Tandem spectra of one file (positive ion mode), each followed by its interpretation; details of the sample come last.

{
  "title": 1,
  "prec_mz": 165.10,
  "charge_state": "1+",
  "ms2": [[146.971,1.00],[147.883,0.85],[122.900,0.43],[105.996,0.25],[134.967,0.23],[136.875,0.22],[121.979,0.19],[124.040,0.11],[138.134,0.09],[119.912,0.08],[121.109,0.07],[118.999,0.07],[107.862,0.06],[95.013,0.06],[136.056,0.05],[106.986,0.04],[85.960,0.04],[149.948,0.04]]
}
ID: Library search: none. No formula scored well. Retention time: 1.3 min.

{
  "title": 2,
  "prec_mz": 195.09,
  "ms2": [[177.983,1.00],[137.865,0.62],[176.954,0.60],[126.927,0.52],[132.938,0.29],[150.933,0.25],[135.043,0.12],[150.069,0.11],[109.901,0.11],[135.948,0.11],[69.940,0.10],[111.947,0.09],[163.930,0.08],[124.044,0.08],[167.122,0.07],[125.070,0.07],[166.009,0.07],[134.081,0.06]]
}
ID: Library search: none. No formula scored well. Retention time: 1.1 min.

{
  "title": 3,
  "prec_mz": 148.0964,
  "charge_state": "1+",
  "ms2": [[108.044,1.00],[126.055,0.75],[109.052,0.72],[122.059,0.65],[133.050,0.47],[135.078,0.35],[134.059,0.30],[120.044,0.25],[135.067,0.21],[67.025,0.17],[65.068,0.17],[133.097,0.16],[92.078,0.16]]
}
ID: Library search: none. No formula scored well. Retention time: 1.6 min.

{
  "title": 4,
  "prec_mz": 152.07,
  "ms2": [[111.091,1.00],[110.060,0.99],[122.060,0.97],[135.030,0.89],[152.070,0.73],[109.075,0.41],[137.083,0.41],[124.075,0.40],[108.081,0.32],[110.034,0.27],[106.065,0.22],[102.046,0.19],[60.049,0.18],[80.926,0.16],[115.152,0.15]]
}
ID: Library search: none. No formula scored well. Retention time: 1.8 min.

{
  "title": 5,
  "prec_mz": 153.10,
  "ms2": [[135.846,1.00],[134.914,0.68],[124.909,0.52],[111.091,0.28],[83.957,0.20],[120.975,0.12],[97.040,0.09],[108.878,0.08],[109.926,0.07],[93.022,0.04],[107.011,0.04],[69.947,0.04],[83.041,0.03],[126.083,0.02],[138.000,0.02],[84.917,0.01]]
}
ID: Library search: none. No formula scored well. Retention time: 2.1 min.

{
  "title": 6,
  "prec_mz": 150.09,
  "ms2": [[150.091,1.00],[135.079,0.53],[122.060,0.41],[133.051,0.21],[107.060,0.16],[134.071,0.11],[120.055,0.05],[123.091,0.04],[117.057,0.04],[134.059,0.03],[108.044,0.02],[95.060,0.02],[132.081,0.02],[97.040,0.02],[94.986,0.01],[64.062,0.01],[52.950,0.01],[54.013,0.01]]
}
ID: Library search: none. No formula scored well. Retention time: 1.3 min.

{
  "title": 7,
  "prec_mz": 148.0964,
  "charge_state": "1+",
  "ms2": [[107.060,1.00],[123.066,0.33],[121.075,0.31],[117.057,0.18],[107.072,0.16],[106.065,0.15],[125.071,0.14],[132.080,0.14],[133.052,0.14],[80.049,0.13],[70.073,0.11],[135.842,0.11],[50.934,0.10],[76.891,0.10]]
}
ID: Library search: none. No formula scored well. Retention time: 1.1 min.

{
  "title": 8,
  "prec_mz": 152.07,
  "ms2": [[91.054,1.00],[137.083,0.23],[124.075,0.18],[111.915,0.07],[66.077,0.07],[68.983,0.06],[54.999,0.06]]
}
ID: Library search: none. No formula scored well. Retention time: 2.7 min.

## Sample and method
Instrument: LTQ Orbitrap XL
Study design: Non-target screening of polar organic contaminants in Swiss wastewater effluent using high resolution MS/MS.
Preparation in this study: LC-HRMS/MS on LTQ Orbitrap XL, positive electrospray ionization mode.
Sample: method: positive mode, LTQ Orbitrap XL; material: wastewater effluent
Title: Characterising Swiss Wastewater with HR-MS/MS 2014
MassIVE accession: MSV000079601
